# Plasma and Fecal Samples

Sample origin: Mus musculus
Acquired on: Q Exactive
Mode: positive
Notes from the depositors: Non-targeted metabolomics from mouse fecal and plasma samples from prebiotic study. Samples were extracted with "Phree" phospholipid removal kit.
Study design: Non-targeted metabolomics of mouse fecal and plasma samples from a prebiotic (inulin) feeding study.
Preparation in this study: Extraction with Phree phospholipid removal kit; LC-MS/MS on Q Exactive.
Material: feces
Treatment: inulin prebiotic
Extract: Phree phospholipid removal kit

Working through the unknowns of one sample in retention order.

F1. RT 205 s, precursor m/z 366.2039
> 70 %	173.129 [C8H17N2O2+]
10–30 %	101.071 [C4H9N2O+] / 136.076 [C8H10NO+] / 201.123 [C9H17N2O3+]
≤ 10 %	120.081 [C8H10N+] / 128.107 [C7H14NO+] / 129.102 [C6H13N2O+] / 166.086 [C9H12NO2+] / 207.113 [C11H15N2O2+] / 366.200 [precursor]
Which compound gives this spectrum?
Tentatively Thr-Val-Phe, CC(C)C(NC(=O)C(N)C(C)O)C(=O)NC(Cc1ccccc1)C(=O)O or a related isomer (C18H27N3O5, [M+H]+). Class: Polypeptides.
Possible structures for C18H27N3O5 [M+H]+ (probability): Thr-Val-Phe, CC(C)C(NC(=O)C(N)C(C)O)C(=O)NC(Cc1ccccc1)C(=O)O: 58%; Val-Thr-Phe, CC(C)C(N)C(=O)NC(C(=O)NC(Cc1ccccc1)C(=O)O)C(C)O: 3%; not listed: 39%

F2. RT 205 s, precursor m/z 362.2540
> 70 %	362.254 [precursor]
10–30 %	116.071 [C5H10NO2+] / 120.081 [C8H10N+]
≤ 10 %	140.107 [C8H14NO+] / 154.123 [C9H16NO+] / 172.133 [C9H18NO2+] / 219.149 / 308.222 [C18H30NO3+ loss of 3 H2O] / 326.232 [C18H32NO4+ loss of 2 H2O] / 344.243 [C18H34NO5+ loss of H2O]
What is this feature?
Ion formula probably C18H36NO6+.

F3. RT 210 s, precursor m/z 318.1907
> 70 %	204.087 [C8H14NO5+]
30–70 %	158.081 [C7H12NO3+] / 318.190 [precursor]
10–30 %	85.065 [C5H9O+] / 112.076 [C6H10NO+] / 258.170 [C13H24NO4+ loss of C2H4O2]
≤ 10 %	123.044 [C7H7O2+] / 140.071 [C7H10NO2+] / 272.111 / 300.133
What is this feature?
Ion formula probably C15H28NO6+. This scan alone may not settle the call.

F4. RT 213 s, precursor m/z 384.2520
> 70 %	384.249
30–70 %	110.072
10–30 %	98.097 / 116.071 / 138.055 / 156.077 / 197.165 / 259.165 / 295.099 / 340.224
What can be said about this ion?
Fragments with one fitting formula: 156.077 C6H10N3O2+, 116.071 C5H10NO2+, 98.097 C6H12N+. No confident formula. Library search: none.

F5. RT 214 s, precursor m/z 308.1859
> 70 %	308.186 [precursor]
10–30 %	190.123 [C12H16NO+] / 208.133 [C12H18NO2+]
≤ 10 %	83.050 [C5H7O+] / 84.081 [C5H10N+] / 86.097 [C5H12N+] / 101.060 [C5H9O2+] / 120.081 [C8H10N+] / 150.077 / 193.050 [C10H9O4+]
What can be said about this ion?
Ion formula probably C17H26NO4+.

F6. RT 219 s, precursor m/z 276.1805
> 70 %	258.206
30–70 %	276.181 [precursor]
10–30 %	81.070 [C6H9+] / 100.076 [C5H10NO+] / 101.060 [C5H9O2+] / 141.127 [C9H17O+] / 174.112 [C8H16NO3+] / 184.133 [C10H18NO2+ loss of C3H8O3] / 226.144 [C12H20NO3+ loss of CH6O2] / 240.196
What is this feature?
Ion formula probably C13H26NO5+. The call may need more than this one scan.

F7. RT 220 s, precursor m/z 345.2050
> 70 %	345.201 [precursor]
30–70 %	86.097 [C5H12N+] / 327.193 [C16H27N2O5+ loss of H2O]
10–30 %	84.081 [C5H10N+] / 116.071 [C5H10NO2+] / 130.086 [C6H12NO2+] / 168.066 [C8H10NO3+] / 168.102 [C9H14NO2+] / 186.076 [C8H12NO4+] / 186.113 [C9H16NO3+]
Which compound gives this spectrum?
Ion formula probably C16H29N2O6+.

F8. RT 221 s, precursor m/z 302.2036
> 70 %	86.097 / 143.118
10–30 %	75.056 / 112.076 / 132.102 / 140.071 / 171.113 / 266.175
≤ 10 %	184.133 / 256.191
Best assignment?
Fragments with one fitting formula: 86.097 C5H12N+, 75.056 C2H7N2O+. Commonly read as 86.097 (leucine or isoleucine immonium), though other structures fit. No confident formula. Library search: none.

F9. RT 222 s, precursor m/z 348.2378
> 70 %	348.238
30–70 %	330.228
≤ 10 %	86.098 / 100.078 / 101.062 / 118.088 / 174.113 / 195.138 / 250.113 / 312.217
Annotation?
Mass differences fit H2O to 330.228, 2 H2O to 312.217. Tentative formulas, best first: C17H34NO6+ (49% of fragment height). The first would be C17H33NO6 as [M+H]+. If C17H34NO6+: peaks explained: 330.228 C17H32NO5+, 312.217 C17H30NO4+, 174.113 C8H16NO3+. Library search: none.

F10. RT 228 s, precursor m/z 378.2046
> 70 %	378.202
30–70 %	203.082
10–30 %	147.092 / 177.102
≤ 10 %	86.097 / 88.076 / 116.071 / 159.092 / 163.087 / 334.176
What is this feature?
Fragments with one fitting formula: 159.092 C10H11N2+, 147.092 C9H11N2+, 116.071 C5H10NO2+, 88.076 C4H10NO+, 86.097 C5H12N+. Commonly read as 159.092 (tryptophan immonium), though other structures fit. No confident formula. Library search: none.

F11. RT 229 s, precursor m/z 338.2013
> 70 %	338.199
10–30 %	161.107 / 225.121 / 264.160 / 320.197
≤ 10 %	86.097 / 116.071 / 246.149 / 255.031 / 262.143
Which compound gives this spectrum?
Fragments with one fitting formula: 161.107 C10H13N2+, 116.071 C5H10NO2+, 86.097 C5H12N+. No confident formula. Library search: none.

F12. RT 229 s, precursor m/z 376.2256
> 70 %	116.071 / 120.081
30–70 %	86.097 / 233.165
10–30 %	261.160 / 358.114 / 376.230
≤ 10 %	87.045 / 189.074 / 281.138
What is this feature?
Fragments with one fitting formula: 120.081 C8H10N+, 116.071 C5H10NO2+, 87.045 C4H7O2+, 86.097 C5H12N+. Commonly read as 120.081 (phenylalanine immonium), 86.097 (leucine or isoleucine immonium), though other structures fit. Tentative formulas, best first: C17H34N3O4S+ (78% of fragment height). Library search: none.

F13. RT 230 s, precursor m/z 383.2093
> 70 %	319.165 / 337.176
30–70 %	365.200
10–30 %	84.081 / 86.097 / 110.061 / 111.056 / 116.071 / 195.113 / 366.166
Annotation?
Mass differences fit H2O to 365.200. Fragments with one fitting formula: 116.071 C5H10NO2+, 111.056 C5H7N2O+, 110.061 C6H8NO+, 86.097 C5H12N+, 84.081 C5H10N+. Commonly read as 86.097 (leucine or isoleucine immonium), 84.081 (lysine or pipecolate immonium), though other structures fit. No confident formula. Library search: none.

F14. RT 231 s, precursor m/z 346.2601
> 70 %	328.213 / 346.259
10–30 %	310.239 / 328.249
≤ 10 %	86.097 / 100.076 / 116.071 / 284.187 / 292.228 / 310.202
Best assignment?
Ion formula probably C18H36NO5+. This scan alone may not settle the call.

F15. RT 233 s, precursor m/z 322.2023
> 70 %	322.201 [precursor]
10–30 %	101.060 [C5H9O2+] / 204.138 [C13H18NO+] / 222.149 [C13H20NO2+]
≤ 10 %	83.050 [C5H7O+] / 86.097 [C5H12N+] / 132.029 [C4H6NO4+] / 176.143 [C12H18N+] / 223.132 [C13H19O3+ loss of C5H9NO] / 251.128 [C14H19O4+ loss of C4H9N]
Which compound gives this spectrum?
Ion formula probably C18H28NO4+. This scan alone may not settle the call.

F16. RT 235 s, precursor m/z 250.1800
> 70 %	250.180 [precursor]
30–70 %	150.128 [C10H16N+]
10–30 %	101.060 [C5H9O2+]
≤ 10 %	83.050 [C5H7O+]
Best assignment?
Likely formula C15H23NO2 ([M+H]+, ion C15H24NO2+).

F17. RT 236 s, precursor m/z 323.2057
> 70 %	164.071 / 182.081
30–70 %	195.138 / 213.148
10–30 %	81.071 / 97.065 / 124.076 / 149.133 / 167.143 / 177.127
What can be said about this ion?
Fragments with one fitting formula: 149.133 C11H17+, 97.065 C6H9O+, 81.071 C6H9+. No confident formula. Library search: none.

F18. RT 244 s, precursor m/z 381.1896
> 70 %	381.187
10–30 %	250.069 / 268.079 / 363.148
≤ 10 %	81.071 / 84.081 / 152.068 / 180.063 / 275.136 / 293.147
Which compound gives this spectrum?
Fragments with one fitting formula: 84.081 C5H10N+, 81.071 C6H9+. No confident formula. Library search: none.

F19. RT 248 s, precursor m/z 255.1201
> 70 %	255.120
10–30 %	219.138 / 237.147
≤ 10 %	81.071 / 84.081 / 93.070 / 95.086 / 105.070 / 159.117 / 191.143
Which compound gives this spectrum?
Fragments with one fitting formula: 105.070 C8H9+, 95.086 C7H11+, 93.070 C7H9+, 81.071 C6H9+. No confident formula. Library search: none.

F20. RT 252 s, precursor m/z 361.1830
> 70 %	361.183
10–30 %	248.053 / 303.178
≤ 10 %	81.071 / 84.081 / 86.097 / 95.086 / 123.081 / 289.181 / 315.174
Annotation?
Fragments with one fitting formula: 123.081 C8H11O+, 95.086 C7H11+, 86.097 C5H12N+, 84.081 C5H10N+, 81.071 C6H9+. Commonly read as 86.097 (leucine or isoleucine immonium), 84.081 (lysine or pipecolate immonium), though other structures fit. No confident formula. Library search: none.

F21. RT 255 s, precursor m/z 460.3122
> 70 %	89.060 [C4H9O2+] / 133.086 [C6H13O3+]
30–70 %	401.160
10–30 %	84.081 / 86.097 / 87.045 [C4H7O2+] / 116.071 / 118.087 / 177.112 [C8H17O4+] / 213.123
Which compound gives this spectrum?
Likely formula C20H42O10 ([M+NH4]+, ion C20H46NO10+). Class: Organooxygen compounds. This scan alone may not settle the call.
Possible structures for C20H42O10 [M+NH4]+ (probability): PEG-10EO, CCOCCOCCOCCOCCOCCOCCOCCOCCOCCO: 26%; OCCOCCOCCOCCOCCCCOCCOCCOCCOCCO: 20%; not listed: 54%

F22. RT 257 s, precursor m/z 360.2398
> 70 %	153.091 [C9H13O2+] / 360.237 [precursor]
30–70 %	113.060 [C6H9O2+] / 156.102 [C8H14NO2+] / 173.117 [C9H17O3+] / 232.154 [C11H22NO4+] / 289.180 [C18H25O3+ loss of H9NO3] / 307.190 [C18H27O4+ loss of 2 H2O + NH3]
10–30 %	81.034 [C5H5O+] / 342.228 [C18H32NO5+ loss of H2O]
Annotation?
Ion formula probably C18H34NO6+.

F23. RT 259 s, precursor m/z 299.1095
> 70 %	299.110 [precursor]
30–70 %	213.073 [C8H14NaO5+ loss of C4H6O2]
10–30 %	195.063 [C8H12NaO4+] / 199.123
≤ 10 %	83.050 [C5H7O+] / 84.081 / 101.060 [C5H9O2+] / 105.070 [C8H9+] / 127.037 [C4H8NaO3+] / 140.071
What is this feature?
Likely formula C12H20O7 ([M+Na]+, ion C12H20NaO7+). This scan alone may not settle the call.
Possible structures for C12H20O7 [M+Na]+ (probability): 3R-[3R-(3R-Hydroxybutyryloxy)-butyryloxy)buteric acid, CC(O)CC(=O)OC(C)CC(=O)OC(C)CC(=O)O: 20%; not listed: 80%

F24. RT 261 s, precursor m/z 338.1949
> 70 %	338.195 [precursor]
10–30 %	320.186
≤ 10 %	84.081 [C5H10N+] / 136.112 [C9H14N+] / 137.046 / 164.107 [C10H14NO+] / 220.133 [C13H18NO2+] / 224.126 [C10H19NNaO3+] / 265.105 [C12H18NaO5+ loss of C4H11N] / 302.179
Identity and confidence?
Ion formula probably C16H29NNaO5+. This ion alone may not settle the call.

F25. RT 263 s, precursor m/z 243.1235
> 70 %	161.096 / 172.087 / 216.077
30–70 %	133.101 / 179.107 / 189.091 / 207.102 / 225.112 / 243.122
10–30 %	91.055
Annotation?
Mass differences fit H2O to 225.112, 2 H2O to 207.102, 3 H2O to 189.091, CH2O2 + H2O to 179.107. Fragments with one fitting formula: 172.087 C10H10N3+, 133.101 C10H13+, 91.055 C7H7+. Commonly read as 91.055 (benzyl or tropylium), though other structures fit. No confident formula. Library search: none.

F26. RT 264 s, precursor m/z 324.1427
> 70 %	211.094 [C9H16NaO4+] / 324.141 [precursor]
10–30 %	86.097 [C5H12N+] / 136.037 [C5H7NNaO2+] / 306.170 / 306.205
≤ 10 %	132.102 [C6H14NO2+] / 133.101 [C10H13+] / 278.137 [C13H21NNaO4+ loss of CH2O2] / 288.196
Best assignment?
Ion formula probably C14H23NNaO6+.

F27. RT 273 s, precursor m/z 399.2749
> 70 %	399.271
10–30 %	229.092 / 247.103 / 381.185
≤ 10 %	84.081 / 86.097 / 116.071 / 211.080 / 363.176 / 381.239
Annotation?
Fragments with one fitting formula: 116.071 C5H10NO2+, 86.097 C5H12N+, 84.081 C5H10N+. Commonly read as 84.081 (lysine or pipecolate immonium), though other structures fit. No confident formula. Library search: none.

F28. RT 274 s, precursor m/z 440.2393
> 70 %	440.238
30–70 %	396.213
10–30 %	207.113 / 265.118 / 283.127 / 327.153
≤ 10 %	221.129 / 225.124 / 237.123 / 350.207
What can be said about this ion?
No confident formula. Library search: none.

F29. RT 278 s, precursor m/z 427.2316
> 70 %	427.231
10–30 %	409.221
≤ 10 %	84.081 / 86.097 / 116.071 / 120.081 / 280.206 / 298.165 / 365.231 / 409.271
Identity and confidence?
Mass differences fit H2O to 409.221. Fragments with one fitting formula: 120.081 C8H10N+, 116.071 C5H10NO2+, 86.097 C5H12N+, 84.081 C5H10N+. Commonly read as 120.081 (phenylalanine immonium), 86.097 (leucine or isoleucine immonium), 84.081 (lysine or pipecolate immonium), though other structures fit. Tentative formulas, best first: C21H32N4NaO4+ (92% of fragment height). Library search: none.

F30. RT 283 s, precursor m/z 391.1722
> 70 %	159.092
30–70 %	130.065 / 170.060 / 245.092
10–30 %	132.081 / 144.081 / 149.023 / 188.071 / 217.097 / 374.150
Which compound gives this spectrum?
Fragments with one fitting formula: 159.092 C10H11N2+, 144.081 C10H10N+, 132.081 C9H10N+, 130.065 C9H8N+. Commonly read as 159.092 (tryptophan immonium), 130.065 (indole methylene), though other structures fit. Tentative formulas, best first: C17H23N6O5+ (85% of fragment height). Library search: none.

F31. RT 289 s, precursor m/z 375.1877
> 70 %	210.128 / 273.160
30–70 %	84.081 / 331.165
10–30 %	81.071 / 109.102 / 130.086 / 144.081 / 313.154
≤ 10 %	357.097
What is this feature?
Fragments with one fitting formula: 144.081 C10H10N+, 109.102 C8H13+, 84.081 C5H10N+, 81.071 C6H9+. Commonly read as 84.081 (lysine or pipecolate immonium), though other structures fit. No confident formula. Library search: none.

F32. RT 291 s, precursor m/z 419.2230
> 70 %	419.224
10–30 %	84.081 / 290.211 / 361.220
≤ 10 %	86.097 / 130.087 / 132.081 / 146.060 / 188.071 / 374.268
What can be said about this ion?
Fragments with one fitting formula: 132.081 C9H10N+, 130.087 C6H12NO2+, 86.097 C5H12N+, 84.081 C5H10N+. Commonly read as 86.097 (leucine or isoleucine immonium), 84.081 (lysine or pipecolate immonium), though other structures fit. No confident formula. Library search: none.

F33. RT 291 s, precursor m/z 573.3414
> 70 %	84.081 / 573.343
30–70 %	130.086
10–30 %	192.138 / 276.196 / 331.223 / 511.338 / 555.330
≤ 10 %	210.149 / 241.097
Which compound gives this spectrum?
Mass differences fit H2O to 555.330. Fragments with one fitting formula: 84.081 C5H10N+. Commonly read as 84.081 (lysine or pipecolate immonium), though other structures fit. Tentative formulas, best first: C28H49N2O10+ (100% of fragment height). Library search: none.

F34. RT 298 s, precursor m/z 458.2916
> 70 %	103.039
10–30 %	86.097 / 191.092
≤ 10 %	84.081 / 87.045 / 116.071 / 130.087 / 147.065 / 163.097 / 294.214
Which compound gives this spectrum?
Fragments with one fitting formula: 116.071 C5H10NO2+, 103.039 C4H7O3+, 87.045 C4H7O2+, 86.097 C5H12N+, 84.081 C5H10N+. No confident formula. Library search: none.
